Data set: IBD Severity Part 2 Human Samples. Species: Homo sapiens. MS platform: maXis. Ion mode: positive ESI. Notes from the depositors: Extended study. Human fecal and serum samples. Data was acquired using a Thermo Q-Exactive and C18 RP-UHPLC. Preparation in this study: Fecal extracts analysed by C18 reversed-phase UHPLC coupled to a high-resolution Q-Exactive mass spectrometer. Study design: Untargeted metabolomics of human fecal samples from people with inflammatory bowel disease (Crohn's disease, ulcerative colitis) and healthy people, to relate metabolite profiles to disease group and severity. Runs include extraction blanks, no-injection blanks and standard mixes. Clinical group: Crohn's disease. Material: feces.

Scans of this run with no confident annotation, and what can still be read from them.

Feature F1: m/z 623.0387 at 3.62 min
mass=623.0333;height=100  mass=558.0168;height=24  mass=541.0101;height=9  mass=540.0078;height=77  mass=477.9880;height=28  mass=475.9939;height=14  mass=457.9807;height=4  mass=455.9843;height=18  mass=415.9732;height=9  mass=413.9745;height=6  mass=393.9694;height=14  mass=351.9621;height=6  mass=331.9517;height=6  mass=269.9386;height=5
Likely inorganic or metal-containing ion. This scan alone may not settle the call. Confidence 0.75.

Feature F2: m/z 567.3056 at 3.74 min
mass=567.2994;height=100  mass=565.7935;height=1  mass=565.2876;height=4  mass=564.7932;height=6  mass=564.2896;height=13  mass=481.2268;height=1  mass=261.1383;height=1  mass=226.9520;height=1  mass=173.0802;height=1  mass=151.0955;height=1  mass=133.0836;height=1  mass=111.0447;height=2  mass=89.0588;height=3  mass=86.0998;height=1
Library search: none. Formula: undetermined. Small ions: 173.0802 C8H13O4+, 89.0588 C4H9O2+. Often a marker: 89.0588 (polyethylene glycol unit); isomers are possible.

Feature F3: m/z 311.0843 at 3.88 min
mass=245.1033;height=7[C12H13N4O2+]  mass=218.0216;height=4[C6H8N3O4S+ (piece *S(=O)(=O)Nc1cc(OC)nc(OC)n1)]  mass=173.0577;height=10  mass=157.0787;height=6  mass=156.0761;height=100[C6H10N3O2+ (piece *Nc1cc(OC)nc(OC)n1)]  mass=156.0106;height=20[C6H6NO2S+ (piece *S(=O)(=O)c1ccc(N)cc1)]  mass=155.0681;height=5  mass=154.0608;height=15[C6H8N3O2+ (piece *Nc1cc(OC)nc(OC)n1)]  mass=141.0521;height=10[C5H7N3O2+•]  mass=127.0498;height=5[C5H7N2O2+]  mass=108.0438;height=60[C6H6NO+]  mass=92.0490;height=38[C6H6N+ (piece *c1ccc(N)cc1)]  mass=80.0486;height=4[C5H6N+]  mass=65.0382;height=6[C5H5+]
[M+H]+ of C12H14N4O4S, probably Sulfadimethoxine, COc1cc(NS(=O)(=O)c2ccc(N)cc2)nc(OC)n1. Confidence 0.77.
Possible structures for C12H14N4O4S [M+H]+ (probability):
Sulfadimethoxine, COc1cc(NS(=O)(=O)c2ccc(N)cc2)nc(OC)n1, p=77%
sulphamoprine, COc1cc(OC)nc(NS(=O)(=O)c2ccc(N)cc2)n1, p=9%
Sulfadoxine, COc1ncnc(NS(=O)(=O)c2ccc(N)cc2)c1OC, p=5%
something else, p=9%

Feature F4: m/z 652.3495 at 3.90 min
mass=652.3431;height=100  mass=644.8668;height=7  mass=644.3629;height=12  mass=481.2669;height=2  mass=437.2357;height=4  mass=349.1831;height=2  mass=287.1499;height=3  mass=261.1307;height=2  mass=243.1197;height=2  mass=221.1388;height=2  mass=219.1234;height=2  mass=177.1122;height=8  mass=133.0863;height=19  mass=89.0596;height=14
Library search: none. Formula: undetermined. Small ions: 89.0596 C4H9O2+. Often a marker: 89.0596 (polyethylene glycol unit); isomers are possible.

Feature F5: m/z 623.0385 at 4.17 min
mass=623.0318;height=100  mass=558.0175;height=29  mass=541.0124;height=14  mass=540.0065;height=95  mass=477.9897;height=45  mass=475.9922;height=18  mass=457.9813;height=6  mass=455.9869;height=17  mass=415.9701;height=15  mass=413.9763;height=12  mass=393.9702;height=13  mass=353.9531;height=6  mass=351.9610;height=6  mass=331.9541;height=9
Likely inorganic or metal-containing ion. This scan alone may not settle the call. Confidence 0.78.

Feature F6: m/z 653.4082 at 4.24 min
mass=414.2962;height=11  mass=339.2680;height=8[C24H35O+]  mass=321.2543;height=5  mass=222.0998;height=8  mass=205.0898;height=18  mass=204.0859;height=100[C8H14NO5+]  mass=187.0809;height=6  mass=186.0764;height=31  mass=168.0657;height=46[C8H10NO3+]  mass=144.0646;height=17[C6H10NO3+]  mass=139.0573;height=8  mass=138.0544;height=70[C7H8NO2+]  mass=126.0550;height=35[C6H8NO2+]  mass=96.0439;height=7[C5H6NO+]
[M+H]+ of C34H56N2O10; a weak lead is CC(=O)NC1C(OC2CCC3(C)C(C2)CC(O)C2C3CCC3(C)C(C(C)CCC(=O)NCC(=O)O)CCC23)OC(CO)C(O)C1O or something close to it. Confidence 0.50.
Possible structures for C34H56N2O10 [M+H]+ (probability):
CC(=O)NC1C(OC2CC3CC(O)CCC3(C)C3CCC4(C)C(C(C)CCC(=O)NCC(=O)O)CCC4C23)OC(CO)C(O)C1O, p=30%
CC(=O)NC1C(OC2CCC3(C)C(C2)CC(O)C2C3CCC3(C)C(C(C)CCC(=O)NCC(=O)O)CCC23)OC(CO)C(O)C1O, p=20%
something else, p=50%

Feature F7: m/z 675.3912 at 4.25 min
mass=675.3825;height=100[C34H56N2NaO10+ precursor]  mass=673.3679;height=6  mass=498.6552;height=4  mass=244.0782;height=11[C8H15NNaO6+]  mass=226.0667;height=5  mass=186.0721;height=5[C6H13NNaO4+]  mass=138.0551;height=4[C7H8NO2+]
Likely formula C34H56N2O10 ([M+Na]+, ion C34H56N2NaO10+). Another ion of the same compound would help confirm this. Confidence 0.89.

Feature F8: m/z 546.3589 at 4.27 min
mass=546.3527;height=97[C30H48N3O6+ precursor]  mass=529.3478;height=11  mass=528.3429;height=42[C30H46N3O5+]  mass=511.3369;height=18  mass=510.3344;height=52  mass=493.3265;height=21  mass=492.3229;height=48  mass=474.3120;height=6  mass=446.3145;height=8[C29H40N3O+]  mass=337.2559;height=15  mass=157.0782;height=13  mass=156.0768;height=100[C6H10N3O2+]  mass=110.0704;height=48[C5H8N3+]  mass=95.0603;height=5[C5H7N2+]
Tentatively His-CA, CC(CCC(=O)NC(Cc1cnc[nH]1)C(=O)O)C1CCC2C3C(O)CC4CC(O)CCC4(C)C3CC(O)C12C (C30H47N3O6, [M+H]+). Confidence 0.52.
Possible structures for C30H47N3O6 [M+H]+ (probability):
His-CA, CC(CCC(=O)NC(Cc1cnc[nH]1)C(=O)O)C1CCC2C3C(O)CC4CC(O)CCC4(C)C3CC(O)C12C, p=52%
something else, p=48%

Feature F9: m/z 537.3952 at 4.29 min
mass=537.3886;height=100[C30H53N2O6+ precursor]  mass=520.3867;height=11[C30H52N2O5+•]  mass=519.3784;height=37[C30H51N2O5+]  mass=502.3717;height=30  mass=501.3662;height=23[C30H49N2O4+]  mass=484.3611;height=33  mass=483.3574;height=85[C30H47N2O3+]  mass=338.2585;height=16  mass=337.2522;height=22  mass=319.2411;height=12  mass=147.1135;height=28  mass=130.0857;height=15[C6H12NO2+]  mass=129.1036;height=20  mass=84.0803;height=14[C5H10N+]
Tentatively Lys-CA, CC(CCC(=O)NC(CCCCN)C(=O)O)C1CCC2C3C(O)CC4CC(O)CCC4(C)C3CC(O)C12C (C30H52N2O6, [M+H]+). Likely class: Steroids and steroid derivatives. Confidence 0.55.
Possible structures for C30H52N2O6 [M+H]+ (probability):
Lys-CA, CC(CCC(=O)NC(CCCCN)C(=O)O)C1CCC2C3C(O)CC4CC(O)CCC4(C)C3CC(O)C12C, p=55%
something else, p=45%

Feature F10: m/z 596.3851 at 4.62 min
mass=525.7811;height=5  mass=357.2778;height=6[C24H37O2+]  mass=223.1015;height=7  mass=205.0924;height=11  mass=204.0858;height=94[C8H14NO5+]  mass=189.1627;height=8[C14H21+]  mass=186.0757;height=29[C8H12NO4+]  mass=175.1478;height=5[C13H19+]  mass=168.0647;height=85[C8H10NO3+]  mass=144.0643;height=14[C6H10NO3+]  mass=139.0594;height=6  mass=138.0549;height=100[C7H8NO2+]  mass=126.0564;height=32  mass=124.0366;height=5
[M+H]+ of C32H53NO9; a weak lead is CC(=O)NC1C(OC2CC3C4CCC(C(C)CCC(=O)O)C4(C)CCC3C3(C)CCC(O)CC23)OC(CO)C(O)C1O or something close to it. Confidence 0.52.
Possible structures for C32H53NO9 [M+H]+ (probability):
CC(=O)NC1C(OC2CC3C4CCC(C(C)CCC(=O)O)C4(C)CCC3C3(C)CCC(O)CC23)OC(CO)C(O)C1O, p=11%
CC(=O)NC1C(OC2CCC3(C)C(C2)CC(O)C2C3CCC3(C)C(C(C)CCC(=O)O)CCC23)OC(CO)C(O)C1O, p=8%
CC(=O)NC1C(OC2CC3CC(O)CCC3(C)C3CCC4(C)C(C(C)CCC(=O)O)CCC4C23)OC(CO)C(O)C1O, p=5%
CC(=O)NC1C(OC2CCC3(C)C(CCC4C3CC(O)C3(C)C(C(C)CCC(=O)O)CCC43)C2)OC(CO)C(O)C1O, p=5%
CC(=O)NC1C(OC2CCC3(C)C(C2)C(O)CC2C4CCC(C(C)CCC(=O)O)C4(C)CCC23)OC(CO)C(O)C1O, p=4%
something else, p=67%

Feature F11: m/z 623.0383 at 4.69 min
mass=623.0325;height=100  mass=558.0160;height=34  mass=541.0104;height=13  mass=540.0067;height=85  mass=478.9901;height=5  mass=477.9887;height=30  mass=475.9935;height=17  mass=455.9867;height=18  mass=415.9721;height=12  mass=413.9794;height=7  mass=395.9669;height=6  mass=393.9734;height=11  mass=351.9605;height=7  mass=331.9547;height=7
Likely inorganic or metal-containing ion. This scan alone may not settle the call. Confidence 0.78.

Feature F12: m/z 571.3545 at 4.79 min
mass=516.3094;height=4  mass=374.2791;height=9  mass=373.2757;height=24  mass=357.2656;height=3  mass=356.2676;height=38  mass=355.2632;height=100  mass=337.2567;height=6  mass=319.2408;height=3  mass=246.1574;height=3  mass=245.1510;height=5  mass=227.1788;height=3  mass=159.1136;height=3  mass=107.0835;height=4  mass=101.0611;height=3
Ion formula C30H51O10+; adduct and structure open. Some main peaks are unassigned, so the spectrum may be mixed.

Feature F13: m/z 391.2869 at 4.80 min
mass=359.0742;height=59  mass=355.2620;height=81[C24H35O2+]  mass=211.1490;height=33  mass=175.1478;height=46[C13H19+]  mass=161.1325;height=100[C12H17+]  mass=159.1183;height=38  mass=147.1155;height=62[C11H15+]  mass=145.1004;height=49[C11H13+]  mass=135.1160;height=33[C10H15+]  mass=133.1002;height=68[C10H13+]  mass=121.1011;height=32[C9H13+]  mass=119.0854;height=70[C9H11+]  mass=107.0848;height=39[C8H11+]  mass=105.0699;height=48[C8H9+]
Likely formula C24H38O4 ([M+H]+, ion C24H39O4+). Confidence 0.77.
Possible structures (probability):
CC(CCC(=O)O)C1CCC2C3CC(=O)C4CC(O)CCC4(C)C3CCC12C as [M+H]+, p=16%
3beta,7beta-Dihydroxychol-5-en-24-oic Acid, CC(CCC(=O)O)C1CCC2C3C(O)C=C4CC(O)CCC4(C)C3CCC12C as [M+H]+, p=6%
Muricholic acid, CC(CCC(=O)O)C1CCC2C3C(O)C(O)C4CC(O)CCC4(C)C3CCC12C as [M+H-H2O]+, p=4%
12alpha-hydroxy-3-oxo-5beta-cholan-24-oate, CC(CCC(=O)O)C1CCC2C3CCC4CC(=O)CCC4(C)C3CC(O)C12C as [M+H]+, p=4%
something else, p=70%

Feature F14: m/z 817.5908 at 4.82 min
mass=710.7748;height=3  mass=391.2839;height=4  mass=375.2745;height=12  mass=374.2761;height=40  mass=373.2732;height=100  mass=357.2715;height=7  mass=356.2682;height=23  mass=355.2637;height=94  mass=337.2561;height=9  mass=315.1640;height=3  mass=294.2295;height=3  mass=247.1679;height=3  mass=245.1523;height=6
Ion formula C48H81O10+; adduct and structure open.

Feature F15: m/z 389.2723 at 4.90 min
mass=353.2463;height=100[C24H33O2+]  mass=335.2360;height=71[C24H31O+]  mass=317.2254;height=59[C24H29+]  mass=211.1495;height=46  mass=197.1337;height=47  mass=185.1329;height=45  mass=183.1161;height=51[C14H15+]  mass=159.1160;height=46[C12H15+]  mass=157.0991;height=63  mass=145.1017;height=73  mass=143.0847;height=48[C11H11+]  mass=133.0998;height=62[C10H13+]  mass=105.0686;height=57[C8H9+]  mass=95.0849;height=72[C7H11+]
Ion formula C24H37O4+; adduct and structure open. Likely class: Steroids and steroid derivatives. This scan alone may not settle the call. Confidence 0.98.
Possible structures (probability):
3-Dehydrocholic acid, CC(CCC(=O)O)C1CCC2C3C(O)CC4CC(=O)CCC4(C)C3CC(O)C12C as [M+H-H2O]+, p=13%
3,12-Diketocholanic acid, CC(CCC(=O)O)C1CCC2C3CCC4CC(=O)CCC4(C)C3CC(=O)C12C as [M+H]+, p=6%
CC(CCC(=O)O)C1CCC2C3C(O)CC4(O)CC(O)CCC4(C)C3CC(O)C12C as [M+H-2H2O]+, p=4%
CC(CCC(=O)O)C1CCC2C3C(O)C(O)C4CC(O)CCC4(C)C3CC(O)C12C as [M+H-2H2O]+, p=4%
1beta-Hydroxycholic acid, CC(CCC(=O)O)C1CCC2C3C(O)CC4CC(O)CC(O)C4(C)C3CC(O)C12C as [M+H-2H2O]+, p=3%
something else, p=70%

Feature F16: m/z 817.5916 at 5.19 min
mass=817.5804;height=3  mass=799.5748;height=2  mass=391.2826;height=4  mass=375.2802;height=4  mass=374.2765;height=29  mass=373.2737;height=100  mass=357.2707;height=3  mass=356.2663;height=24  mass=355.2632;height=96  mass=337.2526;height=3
Ion formula C48H81O10+; adduct and structure open.

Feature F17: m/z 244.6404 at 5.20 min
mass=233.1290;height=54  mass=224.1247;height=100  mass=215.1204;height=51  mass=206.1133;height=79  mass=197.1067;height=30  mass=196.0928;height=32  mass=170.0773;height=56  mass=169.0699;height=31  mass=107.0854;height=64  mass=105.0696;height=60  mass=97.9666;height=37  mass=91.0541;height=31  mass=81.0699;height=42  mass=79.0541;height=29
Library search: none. Formula: undetermined.

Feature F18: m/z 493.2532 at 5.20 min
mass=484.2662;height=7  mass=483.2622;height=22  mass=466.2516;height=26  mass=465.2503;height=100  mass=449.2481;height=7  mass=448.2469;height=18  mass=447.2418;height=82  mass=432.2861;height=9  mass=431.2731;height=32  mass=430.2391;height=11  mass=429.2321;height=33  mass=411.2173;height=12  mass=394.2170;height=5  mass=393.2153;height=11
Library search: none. Formula: undetermined. Mass differences fit CH2O2 to 447.2418, CH2O2 + H2O to 429.2321.

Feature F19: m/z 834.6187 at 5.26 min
mass=449.2888;height=6[C26H41O6+]  mass=432.2796;height=12  mass=431.2775;height=100[C26H39O5+]  mass=427.3245;height=3  mass=426.3217;height=7  mass=374.2771;height=4  mass=373.2752;height=16[C27H35N+•]  mass=356.2656;height=3  mass=355.2636;height=14
Ion formula probably C48H84NO10+. Confidence 0.61.

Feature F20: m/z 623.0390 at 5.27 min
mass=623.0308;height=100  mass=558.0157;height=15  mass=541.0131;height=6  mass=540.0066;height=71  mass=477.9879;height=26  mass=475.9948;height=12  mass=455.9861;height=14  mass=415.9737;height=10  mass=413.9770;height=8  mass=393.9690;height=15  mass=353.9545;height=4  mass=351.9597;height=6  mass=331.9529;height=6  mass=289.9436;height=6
Likely inorganic or metal-containing ion. This scan alone may not settle the call. Confidence 0.78.

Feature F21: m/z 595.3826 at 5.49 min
mass=573.2666;height=11  mass=555.2716;height=14  mass=542.3445;height=21[C32H48NO6+]  mass=541.3447;height=49  mass=365.3191;height=20[C27H41+]  mass=338.2546;height=39  mass=337.2520;height=100[C24H33O+]  mass=319.2438;height=36  mass=287.1385;height=12[C16H19N2O3+]  mass=227.1812;height=12  mass=206.0986;height=17  mass=205.0960;height=77[C11H13N2O2+]  mass=188.0700;height=72[C11H10NO2+]  mass=159.0913;height=14[C10H11N2+]
Tentatively Trp-CA, CC(CCC(=O)NC(Cc1c[nH]c2ccccc12)C(=O)O)C1CCC2C3C(O)CC4CC(O)CCC4(C)C3CC(O)C12C (C35H50N2O6, [M+H]+). Confidence 0.67.
Possible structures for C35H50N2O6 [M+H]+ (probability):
Trp-CA, CC(CCC(=O)NC(Cc1c[nH]c2ccccc12)C(=O)O)C1CCC2C3C(O)CC4CC(O)CCC4(C)C3CC(O)C12C, p=67%
something else, p=33%

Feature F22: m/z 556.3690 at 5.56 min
mass=520.3426;height=12  mass=503.3368;height=26  mass=502.3320;height=72  mass=338.2572;height=24  mass=337.2523;height=100[C24H33O+]  mass=320.2427;height=13  mass=319.2414;height=49[C24H31+]  mass=248.1275;height=28[C14H18NO3+ (piece *C(C)CCC(=O)NC(Cc1ccccc1)C(=O)O)]  mass=241.1964;height=13  mass=227.1454;height=30  mass=209.1338;height=27  mass=166.0856;height=93[C9H12NO2+ (piece *NC(Cc1ccccc1)C(=O)O)]  mass=157.1034;height=13  mass=120.0813;height=76[C8H10N+ phenylalanine immonium]
[M+H]+ of C33H49NO6, probably Phe-CA, CC(CCC(=O)NC(Cc1ccccc1)C(=O)O)C1CCC2C3C(O)CC4CC(O)CCC4(C)C3CC(O)C12C. Confidence 0.78.
Possible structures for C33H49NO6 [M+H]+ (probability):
Phe-CA, CC(CCC(=O)NC(Cc1ccccc1)C(=O)O)C1CCC2C3C(O)CC4CC(O)CCC4(C)C3CC(O)C12C, p=78%
something else, p=22%

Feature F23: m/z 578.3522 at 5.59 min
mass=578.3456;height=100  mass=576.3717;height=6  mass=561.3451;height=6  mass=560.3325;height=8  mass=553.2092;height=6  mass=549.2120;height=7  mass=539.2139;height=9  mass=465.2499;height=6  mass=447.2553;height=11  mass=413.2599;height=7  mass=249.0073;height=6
Ion formula C33H49NNaO6+; adduct and structure open. This scan alone may not settle the call.

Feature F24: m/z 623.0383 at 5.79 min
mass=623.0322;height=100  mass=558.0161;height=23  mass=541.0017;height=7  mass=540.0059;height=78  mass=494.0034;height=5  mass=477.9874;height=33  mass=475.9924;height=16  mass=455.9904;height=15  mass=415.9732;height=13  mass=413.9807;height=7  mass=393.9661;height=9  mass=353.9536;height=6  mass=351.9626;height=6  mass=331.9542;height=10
Likely inorganic or metal-containing ion. This scan alone may not settle the call. Confidence 0.78.

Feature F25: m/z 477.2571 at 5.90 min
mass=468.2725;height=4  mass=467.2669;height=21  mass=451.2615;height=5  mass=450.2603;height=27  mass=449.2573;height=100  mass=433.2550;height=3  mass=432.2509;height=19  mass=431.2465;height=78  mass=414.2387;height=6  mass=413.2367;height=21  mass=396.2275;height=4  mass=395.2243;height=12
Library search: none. Formula: undetermined. Mass differences fit CO to 449.2573, CH2O2 to 431.2465.

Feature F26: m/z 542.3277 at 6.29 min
mass=526.3225;height=5  mass=484.2484;height=11  mass=483.2490;height=67  mass=338.2823;height=8[C24H36N+]  mass=337.2755;height=14[C24H35N+•]  mass=219.0400;height=5  mass=184.0727;height=100  mass=176.9923;height=5[C3H7NaO5P+]  mass=164.9902;height=4  mass=146.9792;height=35  mass=119.0868;height=4  mass=105.1102;height=6  mass=104.1064;height=62[C5H14NO+]  mass=86.0960;height=12[C5H12N+]
Ion formula probably C26H50NNaO7P+. Confidence 0.87.

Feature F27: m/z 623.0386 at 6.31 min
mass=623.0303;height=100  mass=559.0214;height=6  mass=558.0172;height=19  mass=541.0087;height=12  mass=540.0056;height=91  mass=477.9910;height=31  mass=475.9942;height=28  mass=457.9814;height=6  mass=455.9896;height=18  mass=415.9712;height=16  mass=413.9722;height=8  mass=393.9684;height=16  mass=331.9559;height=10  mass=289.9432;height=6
Likely inorganic or metal-containing ion. This scan alone may not settle the call. Confidence 0.78.

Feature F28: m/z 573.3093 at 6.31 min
mass=335.0677;height=3  mass=314.2769;height=22  mass=313.2737;height=100[C19H37O3+]  mass=239.2367;height=4  mass=173.0200;height=5[C3H10O6P+]  mass=155.0105;height=20[C3H8O5P+]  mass=149.1357;height=3  mass=109.1014;height=4[C8H13+]  mass=98.9839;height=8[H4O4P+]  mass=95.0853;height=4  mass=86.0330;height=3  mass=85.1007;height=4[C6H13+]  mass=71.0848;height=3
Probably LPI 16:0, C25H49O12P, as [M+H]+. Confidence 0.89.

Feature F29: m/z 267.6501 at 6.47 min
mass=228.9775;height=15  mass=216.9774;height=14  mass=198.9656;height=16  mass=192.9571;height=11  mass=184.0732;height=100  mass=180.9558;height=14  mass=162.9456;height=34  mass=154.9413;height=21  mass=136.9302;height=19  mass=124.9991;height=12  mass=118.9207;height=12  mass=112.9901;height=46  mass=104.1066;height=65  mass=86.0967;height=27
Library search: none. Formula: undetermined.
